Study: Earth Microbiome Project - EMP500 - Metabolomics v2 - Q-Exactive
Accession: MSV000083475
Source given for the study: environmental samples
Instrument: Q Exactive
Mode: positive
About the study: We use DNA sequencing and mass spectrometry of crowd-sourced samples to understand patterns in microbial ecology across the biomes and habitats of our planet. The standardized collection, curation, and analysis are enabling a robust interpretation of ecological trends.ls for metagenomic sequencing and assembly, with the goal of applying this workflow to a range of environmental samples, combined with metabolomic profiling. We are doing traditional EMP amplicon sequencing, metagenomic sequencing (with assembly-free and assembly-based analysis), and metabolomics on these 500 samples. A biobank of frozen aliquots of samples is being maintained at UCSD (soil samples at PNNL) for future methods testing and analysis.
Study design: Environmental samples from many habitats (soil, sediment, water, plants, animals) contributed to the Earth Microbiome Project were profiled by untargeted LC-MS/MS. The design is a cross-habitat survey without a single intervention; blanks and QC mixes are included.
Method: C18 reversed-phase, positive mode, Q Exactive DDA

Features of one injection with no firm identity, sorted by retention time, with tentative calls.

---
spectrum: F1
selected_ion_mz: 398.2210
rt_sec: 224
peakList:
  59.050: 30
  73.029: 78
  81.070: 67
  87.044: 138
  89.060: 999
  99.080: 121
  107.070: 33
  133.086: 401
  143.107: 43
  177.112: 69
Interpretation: Fragments with one fitting formula: 133.086 C6H13O3+, 99.080 C6H11O+, 89.060 C4H9O2+, 87.044 C4H7O2+, 81.070 C6H9+, 73.029 C3H5O2+. Often a marker: 133.086 (polyethylene glycol unit), 89.060 (polyethylene glycol unit); isomers are possible. Ranked ion formulas (unconfirmed): C17H36NO7S+ (95% of fragment height).

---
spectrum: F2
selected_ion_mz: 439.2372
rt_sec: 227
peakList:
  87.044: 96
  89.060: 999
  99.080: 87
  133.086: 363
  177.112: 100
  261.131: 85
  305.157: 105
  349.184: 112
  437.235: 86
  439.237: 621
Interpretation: Fragments with one fitting formula: 133.086 C6H13O3+, 99.080 C6H11O+, 89.060 C4H9O2+, 87.044 C4H7O2+. Often a marker: 133.086 (polyethylene glycol unit), 89.060 (polyethylene glycol unit); isomers are possible.

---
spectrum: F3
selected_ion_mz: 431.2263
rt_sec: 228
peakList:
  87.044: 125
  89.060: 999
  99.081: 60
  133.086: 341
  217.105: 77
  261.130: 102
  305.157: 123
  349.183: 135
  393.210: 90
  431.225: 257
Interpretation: Fragments with one fitting formula: 133.086 C6H13O3+, 99.081 C6H11O+, 89.060 C4H9O2+, 87.044 C4H7O2+. Often a marker: 133.086 (polyethylene glycol unit), 89.060 (polyethylene glycol unit); isomers are possible.

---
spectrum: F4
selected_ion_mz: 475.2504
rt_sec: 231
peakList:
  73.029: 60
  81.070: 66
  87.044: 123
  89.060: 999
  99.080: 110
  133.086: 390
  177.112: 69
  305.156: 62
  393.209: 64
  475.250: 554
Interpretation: Ion C21H40NaO10+, likely [M+Na]+ of C21H40O10; structure open. This ion alone may not settle the call.
Assigned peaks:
  73.029 C3H5O2+
  81.070 C6H9+
  87.044 C4H7O2+
  89.060 C4H9O2+
  99.080 C6H11O+
  133.086 C6H13O3+
  177.112 C8H17O4+
  305.156 C12H26NaO7+ (loss of C9H14O3)
  393.209 C16H34NaO9+ (loss of C5H6O)
  475.250 precursor

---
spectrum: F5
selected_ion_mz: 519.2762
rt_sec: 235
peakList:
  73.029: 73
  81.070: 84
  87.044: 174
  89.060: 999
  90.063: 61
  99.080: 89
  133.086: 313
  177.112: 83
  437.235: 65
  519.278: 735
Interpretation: Best ion formula, uncertain: C23H44NaO11+. This ion alone may not settle the call.
Assigned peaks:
  73.029 C3H5O2+
  81.070 C6H9+
  87.044 C4H7O2+
  89.060 C4H9O2+
  99.080 C6H11O+
  133.086 C6H13O3+
  177.112 C8H17O4+
  437.235 C18H38NaO10+ (loss of C5H6O)
  519.278 precursor

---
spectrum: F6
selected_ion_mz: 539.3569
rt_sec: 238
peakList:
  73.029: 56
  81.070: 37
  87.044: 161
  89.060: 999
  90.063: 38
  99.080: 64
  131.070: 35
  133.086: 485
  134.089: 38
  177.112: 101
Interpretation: Best ion formula, uncertain: C30H51O8+. This spectrum alone may not be enough to confirm it.
Assigned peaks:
  73.029 C3H5O2+
  87.044 C4H7O2+
  99.080 C6H11O+

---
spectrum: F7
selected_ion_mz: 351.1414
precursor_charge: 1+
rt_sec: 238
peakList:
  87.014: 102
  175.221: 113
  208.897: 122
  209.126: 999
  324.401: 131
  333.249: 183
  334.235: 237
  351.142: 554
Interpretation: Best ion formula, uncertain: C16H24NaO7+. This ion alone may not settle the call.

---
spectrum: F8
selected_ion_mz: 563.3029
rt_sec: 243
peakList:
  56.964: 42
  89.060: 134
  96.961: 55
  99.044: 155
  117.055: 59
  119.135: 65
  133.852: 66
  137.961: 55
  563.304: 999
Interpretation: Ion C25H48NaO12+, likely [M+Na]+ of C25H48O12; structure open. This ion alone may not settle the call.
Assigned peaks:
  89.060 C4H9O2+
  99.044 C5H7O2+
  117.055 C5H9O3+
  563.304 precursor

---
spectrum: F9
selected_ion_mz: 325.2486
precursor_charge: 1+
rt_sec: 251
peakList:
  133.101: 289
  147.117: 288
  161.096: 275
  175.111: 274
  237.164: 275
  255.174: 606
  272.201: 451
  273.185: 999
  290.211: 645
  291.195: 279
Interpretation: The ion is C18H33N2O3+. This scan alone may not settle the call.
Assigned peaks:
  133.101 C10H13+ (loss of C8H20N2O3)
  147.117 C11H15+ (loss of C7H18N2O3)
  161.096 C11H13O+ (loss of C7H20N2O2)
  175.111 C12H15O+ (loss of C6H18N2O2)
  272.201 C18H26NO+ (loss of 2 H2O + NH3)
  290.211 C18H28NO2+ (loss of H2O + NH3)

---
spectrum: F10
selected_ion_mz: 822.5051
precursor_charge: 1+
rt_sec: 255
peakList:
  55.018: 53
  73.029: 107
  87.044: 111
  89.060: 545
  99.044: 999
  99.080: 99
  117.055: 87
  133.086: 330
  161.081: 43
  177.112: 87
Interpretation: Ion C37H76NO18+, likely [M+NH4]+ of C37H72O18; structure open.
Assigned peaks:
  55.018 C3H3O+
  73.029 C3H5O2+
  87.044 C4H7O2+
  89.060 C4H9O2+
  99.044 C5H7O2+
  99.080 C6H11O+
  117.055 C5H9O3+
  133.086 C6H13O3+
  161.081 C7H13O4+
  177.112 C8H17O4+

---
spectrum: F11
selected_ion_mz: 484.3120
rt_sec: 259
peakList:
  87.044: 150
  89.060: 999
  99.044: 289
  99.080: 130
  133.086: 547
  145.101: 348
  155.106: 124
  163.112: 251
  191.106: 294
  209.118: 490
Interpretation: Ion C22H46NO10+, likely [M+NH4]+ of C22H42O10; structure open.
Assigned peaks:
  87.044 C4H7O2+
  89.060 C4H9O2+
  99.044 C5H7O2+
  99.080 C6H11O+
  133.086 C6H13O3+
  145.101 C11H13+
  155.106 C9H15O2+
  163.112 C11H15O+
  191.106 C12H15O2+
  209.118 C12H17O3+

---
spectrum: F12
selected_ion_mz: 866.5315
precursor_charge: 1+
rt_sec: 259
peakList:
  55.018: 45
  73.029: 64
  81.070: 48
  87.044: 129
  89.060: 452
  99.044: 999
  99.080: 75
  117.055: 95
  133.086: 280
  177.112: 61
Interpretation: Ion C39H80NO19+, likely [M+NH4]+ of C39H76O19; structure open.
Assigned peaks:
  55.018 C3H3O+
  73.029 C3H5O2+
  81.070 C6H9+
  87.044 C4H7O2+
  89.060 C4H9O2+
  99.044 C5H7O2+
  99.080 C6H11O+
  117.055 C5H9O3+
  133.086 C6H13O3+
  177.112 C8H17O4+

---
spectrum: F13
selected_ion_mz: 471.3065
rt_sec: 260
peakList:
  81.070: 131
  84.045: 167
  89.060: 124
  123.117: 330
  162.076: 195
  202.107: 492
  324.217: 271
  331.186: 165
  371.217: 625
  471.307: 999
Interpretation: Best ion formula, uncertain: C24H43N2O7+.
Assigned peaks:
  81.070 C6H9+
  84.045 C4H6NO+
  123.117 C9H15+
  162.076 C6H12NO4+
  202.107 C9H16NO4+
  324.217 C18H30NO4+ (loss of C6H13NO3)
  331.186 C15H27N2O6+ (loss of C9H16O)
  371.217 C18H31N2O6+ (loss of C6H12O)
  471.307 precursor

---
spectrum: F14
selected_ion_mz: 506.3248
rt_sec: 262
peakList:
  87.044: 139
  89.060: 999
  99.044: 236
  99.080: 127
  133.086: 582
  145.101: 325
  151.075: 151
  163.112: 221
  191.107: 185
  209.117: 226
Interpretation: Best ion formula, uncertain: C32H44NO4+. This scan alone may not settle the call.
Assigned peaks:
  87.044 C4H7O2+
  99.044 C5H7O2+
  99.080 C6H11O+
  145.101 C11H13+
  151.075 C9H11O2+
  163.112 C11H15O+
  191.107 C12H15O2+
  209.117 C12H17O3+

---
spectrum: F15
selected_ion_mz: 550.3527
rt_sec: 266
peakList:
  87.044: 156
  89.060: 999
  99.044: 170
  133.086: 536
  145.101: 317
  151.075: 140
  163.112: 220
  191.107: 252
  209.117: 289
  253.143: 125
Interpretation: Fragments with one fitting formula: 163.112 C11H15O+, 145.101 C11H13+, 133.086 C6H13O3+, 99.044 C5H7O2+, 89.060 C4H9O2+, 87.044 C4H7O2+. Often a marker: 133.086 (polyethylene glycol unit), 89.060 (polyethylene glycol unit); isomers are possible.

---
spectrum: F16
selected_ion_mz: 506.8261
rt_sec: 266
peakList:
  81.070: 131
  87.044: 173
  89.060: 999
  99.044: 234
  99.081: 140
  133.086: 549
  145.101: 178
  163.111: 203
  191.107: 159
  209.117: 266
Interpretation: Fragments with one fitting formula: 163.111 C11H15O+, 145.101 C11H13+, 133.086 C6H13O3+, 99.081 C6H11O+, 99.044 C5H7O2+, 89.060 C4H9O2+, 87.044 C4H7O2+, 81.070 C6H9+. Often a marker: 133.086 (polyethylene glycol unit), 89.060 (polyethylene glycol unit); isomers are possible.

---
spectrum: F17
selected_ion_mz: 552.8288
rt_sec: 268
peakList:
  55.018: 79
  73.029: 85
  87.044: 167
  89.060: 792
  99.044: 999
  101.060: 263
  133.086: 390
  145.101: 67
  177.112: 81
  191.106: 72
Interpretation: Fragments with one fitting formula: 145.101 C11H13+, 133.086 C6H13O3+, 101.060 C5H9O2+, 99.044 C5H7O2+, 89.060 C4H9O2+, 87.044 C4H7O2+, 73.029 C3H5O2+, 55.018 C3H3O+. Often a marker: 133.086 (polyethylene glycol unit), 89.060 (polyethylene glycol unit); isomers are possible.

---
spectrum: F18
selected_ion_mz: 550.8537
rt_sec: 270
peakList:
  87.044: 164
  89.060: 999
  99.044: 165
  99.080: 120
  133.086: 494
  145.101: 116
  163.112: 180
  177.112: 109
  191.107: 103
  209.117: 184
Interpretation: Fragments with one fitting formula: 163.112 C11H15O+, 145.101 C11H13+, 133.086 C6H13O3+, 99.080 C6H11O+, 99.044 C5H7O2+, 89.060 C4H9O2+, 87.044 C4H7O2+. Often a marker: 133.086 (polyethylene glycol unit), 89.060 (polyethylene glycol unit); isomers are possible.

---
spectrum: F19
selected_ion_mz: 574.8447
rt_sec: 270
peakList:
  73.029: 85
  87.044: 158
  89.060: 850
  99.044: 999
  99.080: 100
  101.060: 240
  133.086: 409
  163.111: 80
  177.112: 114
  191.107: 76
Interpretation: Fragments with one fitting formula: 163.111 C11H15O+, 133.086 C6H13O3+, 101.060 C5H9O2+, 99.080 C6H11O+, 99.044 C5H7O2+, 89.060 C4H9O2+, 87.044 C4H7O2+, 73.029 C3H5O2+. Often a marker: 133.086 (polyethylene glycol unit), 89.060 (polyethylene glycol unit); isomers are possible.

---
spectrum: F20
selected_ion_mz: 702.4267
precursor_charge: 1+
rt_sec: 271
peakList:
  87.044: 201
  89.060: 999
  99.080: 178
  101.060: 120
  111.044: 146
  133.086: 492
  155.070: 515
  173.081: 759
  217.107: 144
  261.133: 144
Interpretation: Best ion formula, uncertain: C32H64NO15+.
Assigned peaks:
  87.044 C4H7O2+
  89.060 C4H9O2+
  99.080 C6H11O+
  101.060 C5H9O2+
  111.044 C6H7O2+
  133.086 C6H13O3+
  155.070 C8H11O3+
  173.081 C8H13O4+
  217.107 C10H17O5+
  261.133 C12H21O6+

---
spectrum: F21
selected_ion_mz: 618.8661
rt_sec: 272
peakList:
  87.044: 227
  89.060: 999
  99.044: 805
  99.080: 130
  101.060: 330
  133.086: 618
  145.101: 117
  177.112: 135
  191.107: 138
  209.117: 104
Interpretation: Fragments with one fitting formula: 145.101 C11H13+, 133.086 C6H13O3+, 101.060 C5H9O2+, 99.080 C6H11O+, 99.044 C5H7O2+, 89.060 C4H9O2+, 87.044 C4H7O2+. Often a marker: 133.086 (polyethylene glycol unit), 89.060 (polyethylene glycol unit); isomers are possible.

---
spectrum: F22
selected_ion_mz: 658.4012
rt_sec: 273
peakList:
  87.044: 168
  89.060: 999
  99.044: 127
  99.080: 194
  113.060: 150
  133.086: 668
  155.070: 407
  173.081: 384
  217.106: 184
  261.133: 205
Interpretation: Ranked ion formulas (unconfirmed): C30H60NO14+ (83% of fragment height). If right, neutral C30H56O14, [M+NH4]+. Under C30H60NO14+: assigned ions: 261.133 C12H21O6+, 217.106 C10H17O5+, 173.081 C8H13O4+, 155.070 C8H11O3+, 133.086 C6H13O3+, 113.060 C6H9O2+, 99.080 C6H11O+, 99.044 C5H7O2+, 89.060 C4H9O2+, 87.044 C4H7O2+.

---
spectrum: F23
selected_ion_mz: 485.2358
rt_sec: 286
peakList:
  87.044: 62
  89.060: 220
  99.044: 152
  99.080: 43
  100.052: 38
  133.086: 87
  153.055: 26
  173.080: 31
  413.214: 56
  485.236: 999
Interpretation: Fragments with one fitting formula: 153.055 C8H9O3+, 133.086 C6H13O3+, 99.080 C6H11O+, 99.044 C5H7O2+, 89.060 C4H9O2+, 87.044 C4H7O2+. Often a marker: 133.086 (polyethylene glycol unit), 89.060 (polyethylene glycol unit); isomers are possible.

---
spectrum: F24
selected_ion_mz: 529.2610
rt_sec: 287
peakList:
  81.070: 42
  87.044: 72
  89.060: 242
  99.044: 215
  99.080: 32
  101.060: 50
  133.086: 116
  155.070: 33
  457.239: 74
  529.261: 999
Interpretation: Best ion formula, uncertain: C22H37N6O9+. This spectrum alone may not be enough to confirm it.
Assigned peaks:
  81.070 C6H9+
  87.044 C4H7O2+
  89.060 C4H9O2+
  99.044 C5H7O2+
  99.080 C6H11O+
  101.060 C5H9O2+
  133.086 C6H13O3+
  155.070 C8H11O3+
  457.239 C19H33N6O7+ (loss of C3H4O2)
  529.261 precursor

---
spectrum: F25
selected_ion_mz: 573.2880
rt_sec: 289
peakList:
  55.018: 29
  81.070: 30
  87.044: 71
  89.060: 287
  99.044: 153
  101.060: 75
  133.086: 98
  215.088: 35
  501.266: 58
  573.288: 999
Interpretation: Ion C26H46NaO12+, likely [M+Na]+ of C26H46O12; structure open. Class: Carboxylic acids and derivatives.
Assigned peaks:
  55.018 C3H3O+
  81.070 C6H9+
  87.044 C4H7O2+
  89.060 C4H9O2+
  99.044 C5H7O2+
  101.060 C5H9O2+
  133.086 C6H13O3+
  501.266 C23H42NaO10+ (loss of C3H4O2)
  573.288 precursor

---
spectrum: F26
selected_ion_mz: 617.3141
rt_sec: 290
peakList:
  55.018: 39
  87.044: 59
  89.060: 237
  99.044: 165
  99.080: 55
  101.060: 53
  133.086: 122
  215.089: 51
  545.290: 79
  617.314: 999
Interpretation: Tentatively C#CCOCCOCCOCCOCCOCCOCCOCCOCCOCCOCCOCCOC(=O)C=C (C28H50O13, [M+Na]+).
Assigned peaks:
  55.018 C3H3O+
  87.044 C4H7O2+
  89.060 C4H9O2+
  99.044 C5H7O2+
  99.080 C6H11O+
  101.060 C5H9O2+
  133.086 C6H13O3+
  215.089 C8H16NaO5+
  617.314 precursor
Candidates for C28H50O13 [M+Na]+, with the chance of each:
  C#CCOCCOCCOCCOCCOCCOCCOCCOCCOCCOCCOCCOC(=O)C=C (0.67)
  none of these (0.33)

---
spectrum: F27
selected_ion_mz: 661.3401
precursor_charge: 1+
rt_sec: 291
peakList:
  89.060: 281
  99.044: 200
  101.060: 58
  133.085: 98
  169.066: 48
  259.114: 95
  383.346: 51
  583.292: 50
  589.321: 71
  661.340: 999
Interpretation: Mass differences fit C6H6 to 583.292. Fragments with one fitting formula: 133.085 C6H13O3+, 101.060 C5H9O2+, 99.044 C5H7O2+, 89.060 C4H9O2+. Often a marker: 133.085 (polyethylene glycol unit), 89.060 (polyethylene glycol unit); isomers are possible.

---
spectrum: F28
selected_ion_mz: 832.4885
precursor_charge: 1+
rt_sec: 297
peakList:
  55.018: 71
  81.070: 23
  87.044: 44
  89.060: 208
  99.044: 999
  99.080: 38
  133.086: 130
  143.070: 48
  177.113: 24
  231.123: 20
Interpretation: Ion C38H74NO18+, likely [M+NH4]+ of C38H70O18; structure open.
Assigned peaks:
  55.018 C3H3O+
  87.044 C4H7O2+
  89.060 C4H9O2+
  99.044 C5H7O2+
  133.086 C6H13O3+
  143.070 C7H11O3+

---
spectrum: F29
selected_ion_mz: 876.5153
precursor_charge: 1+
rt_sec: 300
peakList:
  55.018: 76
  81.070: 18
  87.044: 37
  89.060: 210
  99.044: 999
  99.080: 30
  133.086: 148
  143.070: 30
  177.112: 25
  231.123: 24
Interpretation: Best ion formula, uncertain: C40H78NO19+.
Assigned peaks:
  55.018 C3H3O+
  89.060 C4H9O2+
  99.044 C5H7O2+
  133.086 C6H13O3+

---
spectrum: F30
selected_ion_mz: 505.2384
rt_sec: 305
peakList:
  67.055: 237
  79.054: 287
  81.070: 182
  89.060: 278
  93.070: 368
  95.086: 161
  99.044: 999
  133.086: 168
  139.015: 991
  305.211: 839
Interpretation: Fragments with one fitting formula: 133.086 C6H13O3+, 99.044 C5H7O2+, 95.086 C7H11+, 93.070 C7H9+, 89.060 C4H9O2+, 81.070 C6H9+, 79.054 C6H7+, 67.055 C5H7+. Often a marker: 133.086 (polyethylene glycol unit), 89.060 (polyethylene glycol unit); isomers are possible.

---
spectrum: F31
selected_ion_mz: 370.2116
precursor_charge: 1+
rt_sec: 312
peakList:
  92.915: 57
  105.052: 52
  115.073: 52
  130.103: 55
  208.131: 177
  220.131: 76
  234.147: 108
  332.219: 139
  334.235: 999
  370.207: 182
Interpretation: Best ion formula, uncertain: C18H34ClNNaO3+.
Assigned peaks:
  208.131 C10H19NNaO2+ (loss of C8H15ClO)
  220.131 C11H19NNaO2+ (loss of C7H15ClO)
  234.147 C12H21NNaO2+ (loss of C6H13ClO)
  334.235 C18H33NNaO3+ (loss of HCl)

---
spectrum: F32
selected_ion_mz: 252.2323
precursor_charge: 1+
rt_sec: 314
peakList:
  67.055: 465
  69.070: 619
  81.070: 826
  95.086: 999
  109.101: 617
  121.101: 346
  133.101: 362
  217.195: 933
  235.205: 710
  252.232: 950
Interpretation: A weak lead: FA 16:2 amide, C16H29NO, [M+H]+.
Assigned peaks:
  67.055 C5H7+ (loss of C11H23NO)
  69.070 C5H9+ (loss of C11H21NO)
  81.070 C6H9+ (loss of C10H21NO)
  95.086 C7H11+ (loss of C9H19NO)
  109.101 C8H13+ (loss of C8H17NO)
  121.101 C9H13+ (loss of C7H17NO)
  133.101 C10H13+ (loss of C6H17NO)
  217.195 C16H25+ (loss of H2O + NH3)
  235.205 C16H27O+ (loss of NH3)
  252.232 precursor

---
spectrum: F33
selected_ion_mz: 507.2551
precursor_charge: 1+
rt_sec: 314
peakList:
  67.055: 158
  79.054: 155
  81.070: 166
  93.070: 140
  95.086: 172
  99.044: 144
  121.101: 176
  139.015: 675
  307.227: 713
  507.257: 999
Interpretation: Fragments with one fitting formula: 121.101 C9H13+, 99.044 C5H7O2+, 95.086 C7H11+, 93.070 C7H9+, 81.070 C6H9+, 79.054 C6H7+, 67.055 C5H7+. Ranked ion formulas (unconfirmed): C25H40NaO9+ (92% of fragment height).

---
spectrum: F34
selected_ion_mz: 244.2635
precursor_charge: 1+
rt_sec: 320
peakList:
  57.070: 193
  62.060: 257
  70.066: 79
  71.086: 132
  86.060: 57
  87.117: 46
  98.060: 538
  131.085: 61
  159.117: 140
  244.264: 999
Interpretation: Best ion formula, uncertain: C15H34NO+.
